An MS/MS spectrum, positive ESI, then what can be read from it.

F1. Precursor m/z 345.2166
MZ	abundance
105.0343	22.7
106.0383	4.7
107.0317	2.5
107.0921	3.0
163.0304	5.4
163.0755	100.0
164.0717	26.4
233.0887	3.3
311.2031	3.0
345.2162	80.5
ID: Tentative formulas, best first: C20H29N2O3+ (score 0.40, explains 65%). It comes off at 383 s.

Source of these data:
Organism: Homo sapiens
Mass spectrometer: maXis
Run details: extract: 80% methanol; material: skin swab; method: reverse phase C18, positive ESI, maXis II; clinical group: deceased; treatment: decomposition of donor body outdoors
Study: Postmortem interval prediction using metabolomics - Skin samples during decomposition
